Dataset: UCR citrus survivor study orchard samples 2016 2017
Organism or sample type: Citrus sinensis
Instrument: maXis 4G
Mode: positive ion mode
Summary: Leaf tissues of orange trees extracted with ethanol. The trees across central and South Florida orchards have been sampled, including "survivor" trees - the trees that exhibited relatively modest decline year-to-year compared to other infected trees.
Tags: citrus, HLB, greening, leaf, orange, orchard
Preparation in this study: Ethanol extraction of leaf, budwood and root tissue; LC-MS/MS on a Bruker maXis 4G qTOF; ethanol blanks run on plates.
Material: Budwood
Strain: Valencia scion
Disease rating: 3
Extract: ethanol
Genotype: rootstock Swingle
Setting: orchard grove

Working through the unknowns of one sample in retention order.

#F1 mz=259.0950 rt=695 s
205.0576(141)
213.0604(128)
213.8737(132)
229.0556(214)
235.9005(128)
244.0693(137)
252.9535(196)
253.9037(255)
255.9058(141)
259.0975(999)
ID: Composition C15H15O4+; not identified further. This scan alone may not settle the call. Much of the strong signal is not assigned to this ion.

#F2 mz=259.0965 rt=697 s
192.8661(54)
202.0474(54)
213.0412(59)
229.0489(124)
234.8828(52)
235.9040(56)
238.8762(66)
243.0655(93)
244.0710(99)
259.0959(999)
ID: Composition C15H15O4+; not identified further.

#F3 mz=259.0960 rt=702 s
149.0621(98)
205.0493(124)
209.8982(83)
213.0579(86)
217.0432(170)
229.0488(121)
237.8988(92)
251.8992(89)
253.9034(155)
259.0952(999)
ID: Composition C15H15O4+; not identified further. This scan alone may not settle the call.

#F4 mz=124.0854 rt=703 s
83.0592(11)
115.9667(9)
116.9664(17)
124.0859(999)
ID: Composition C6H10N3+; not identified further.

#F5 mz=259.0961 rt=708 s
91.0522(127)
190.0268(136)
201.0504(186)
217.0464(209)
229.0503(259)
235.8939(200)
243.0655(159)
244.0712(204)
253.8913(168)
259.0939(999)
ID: C15H15O4+; most likely C15H14O4 as [M+H]+. No structure assigned.

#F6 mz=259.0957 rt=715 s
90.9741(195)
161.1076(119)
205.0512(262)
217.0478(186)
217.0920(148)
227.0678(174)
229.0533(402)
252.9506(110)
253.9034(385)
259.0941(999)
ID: Ion formula probably C15H15O4+. Much of the strong signal is not assigned to this ion.

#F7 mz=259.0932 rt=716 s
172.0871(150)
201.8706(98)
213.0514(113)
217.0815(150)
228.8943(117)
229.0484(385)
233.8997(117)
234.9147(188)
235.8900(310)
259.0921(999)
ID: Neutral losses: C2H2O to 217.0815, C2H6O to 213.0514. No formula scored well. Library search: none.

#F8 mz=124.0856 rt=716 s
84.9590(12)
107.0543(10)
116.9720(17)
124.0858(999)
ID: Likely inorganic or metal-containing ion. This scan alone may not settle the call. (p = 0.73)

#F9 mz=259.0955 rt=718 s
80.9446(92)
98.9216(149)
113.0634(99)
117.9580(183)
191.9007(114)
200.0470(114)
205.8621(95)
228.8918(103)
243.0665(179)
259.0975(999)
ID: Composition C15H15O4+; not identified further. This scan alone may not settle the call.

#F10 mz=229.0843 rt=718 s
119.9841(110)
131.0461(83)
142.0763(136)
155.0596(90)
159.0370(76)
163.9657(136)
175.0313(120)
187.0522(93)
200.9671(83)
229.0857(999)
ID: Composition C14H13O3+; not identified further. This scan alone may not settle the call.

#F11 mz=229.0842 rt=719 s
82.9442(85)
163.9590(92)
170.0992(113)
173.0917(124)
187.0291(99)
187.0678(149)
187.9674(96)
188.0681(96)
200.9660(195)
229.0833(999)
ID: Composition C14H13O3+; not identified further. This scan alone may not settle the call.

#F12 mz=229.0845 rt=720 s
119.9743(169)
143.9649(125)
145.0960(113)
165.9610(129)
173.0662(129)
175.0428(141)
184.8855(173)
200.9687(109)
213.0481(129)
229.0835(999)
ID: Composition C14H13O3+; not identified further. This scan alone may not settle the call. Much of the strong signal is not assigned to this ion.

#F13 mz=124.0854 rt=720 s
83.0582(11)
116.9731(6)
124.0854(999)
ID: Likely inorganic or metal-containing ion. This scan alone may not settle the call. (p = 0.71)

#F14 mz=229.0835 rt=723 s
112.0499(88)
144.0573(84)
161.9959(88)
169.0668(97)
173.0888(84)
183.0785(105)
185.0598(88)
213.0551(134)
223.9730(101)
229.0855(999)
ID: Composition C14H13O3+; not identified further. This scan alone may not settle the call.

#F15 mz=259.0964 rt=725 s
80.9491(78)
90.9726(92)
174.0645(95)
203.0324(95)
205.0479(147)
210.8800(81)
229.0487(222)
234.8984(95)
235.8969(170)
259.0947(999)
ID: Composition C15H15O4+; not identified further.

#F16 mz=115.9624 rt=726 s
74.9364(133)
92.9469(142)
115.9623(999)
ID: Likely inorganic or metal-containing ion. This scan alone may not settle the call. (p = 0.70)

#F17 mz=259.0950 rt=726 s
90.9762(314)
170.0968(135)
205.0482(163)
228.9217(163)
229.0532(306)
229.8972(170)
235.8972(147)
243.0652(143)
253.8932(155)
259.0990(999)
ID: No formula scored well. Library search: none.

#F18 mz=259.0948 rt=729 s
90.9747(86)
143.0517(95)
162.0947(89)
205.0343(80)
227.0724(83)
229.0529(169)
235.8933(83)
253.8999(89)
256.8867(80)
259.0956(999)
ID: Composition C15H15O4+; not identified further. This scan alone may not settle the call.

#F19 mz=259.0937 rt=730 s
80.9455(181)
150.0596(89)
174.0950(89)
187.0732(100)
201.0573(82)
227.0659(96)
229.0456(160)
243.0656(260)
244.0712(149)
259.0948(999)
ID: Neutral losses: CH4O to 227.0659. No formula scored well. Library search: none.

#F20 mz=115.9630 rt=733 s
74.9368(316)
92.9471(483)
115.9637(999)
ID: Likely inorganic or metal-containing ion. This scan alone may not settle the call. (p = 0.75)

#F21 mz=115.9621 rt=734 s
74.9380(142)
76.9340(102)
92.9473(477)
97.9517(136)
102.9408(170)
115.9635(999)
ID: Likely inorganic or metal-containing ion. This scan alone may not settle the call. (p = 0.65)

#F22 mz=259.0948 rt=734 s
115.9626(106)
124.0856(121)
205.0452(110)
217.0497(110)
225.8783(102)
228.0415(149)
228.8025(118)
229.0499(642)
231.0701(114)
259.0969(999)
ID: Composition C15H15O4+; not identified further. This scan alone may not settle the call.

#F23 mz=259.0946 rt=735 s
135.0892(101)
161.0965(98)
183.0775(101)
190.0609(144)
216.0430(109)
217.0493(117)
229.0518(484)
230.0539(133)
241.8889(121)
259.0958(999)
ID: Composition C15H15O4+; not identified further. This scan alone may not settle the call.

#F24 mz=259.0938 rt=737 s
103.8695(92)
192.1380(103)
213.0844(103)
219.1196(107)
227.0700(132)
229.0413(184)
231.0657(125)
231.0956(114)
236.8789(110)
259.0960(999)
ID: Composition C15H15O4+; not identified further. This scan alone may not settle the call.

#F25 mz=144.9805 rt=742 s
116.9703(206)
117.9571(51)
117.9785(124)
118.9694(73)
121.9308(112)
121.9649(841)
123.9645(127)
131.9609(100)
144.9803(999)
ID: Likely inorganic or metal-containing ion. (p = 0.80)

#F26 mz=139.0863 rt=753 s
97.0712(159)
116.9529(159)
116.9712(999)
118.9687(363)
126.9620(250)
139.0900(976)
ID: Ion formula probably C7H11N2O+.

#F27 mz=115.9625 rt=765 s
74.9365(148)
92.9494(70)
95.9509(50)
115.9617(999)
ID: Likely inorganic or metal-containing ion. This scan alone may not settle the call. (p = 0.78)

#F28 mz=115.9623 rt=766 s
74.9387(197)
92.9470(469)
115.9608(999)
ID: Likely inorganic or metal-containing ion. (p = 0.80)

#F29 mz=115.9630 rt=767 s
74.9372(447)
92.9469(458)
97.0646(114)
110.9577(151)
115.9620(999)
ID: Likely inorganic or metal-containing ion. (p = 0.80)

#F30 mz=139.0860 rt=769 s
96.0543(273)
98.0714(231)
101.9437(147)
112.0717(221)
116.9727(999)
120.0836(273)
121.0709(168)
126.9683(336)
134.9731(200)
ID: Composition C7H11N2O+; not identified further. This scan alone may not settle the call.

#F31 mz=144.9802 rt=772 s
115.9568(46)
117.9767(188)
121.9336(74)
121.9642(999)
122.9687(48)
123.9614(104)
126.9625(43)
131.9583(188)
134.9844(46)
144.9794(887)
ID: Likely inorganic or metal-containing ion. (p = 0.80)

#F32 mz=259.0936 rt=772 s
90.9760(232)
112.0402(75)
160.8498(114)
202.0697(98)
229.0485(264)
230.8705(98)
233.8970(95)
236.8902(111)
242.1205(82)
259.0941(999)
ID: Low-mass fragments fit 112.0402 C5H6NO2+. No formula scored well. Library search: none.

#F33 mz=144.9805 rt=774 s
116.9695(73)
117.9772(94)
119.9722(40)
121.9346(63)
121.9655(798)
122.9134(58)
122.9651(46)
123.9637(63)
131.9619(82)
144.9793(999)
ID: Likely inorganic or metal-containing ion. (p = 0.80)

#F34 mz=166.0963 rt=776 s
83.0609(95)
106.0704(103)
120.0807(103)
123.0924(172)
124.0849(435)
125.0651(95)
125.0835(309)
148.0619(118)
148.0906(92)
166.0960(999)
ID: Ion formula probably C8H12N3O+. This scan alone may not settle the call.
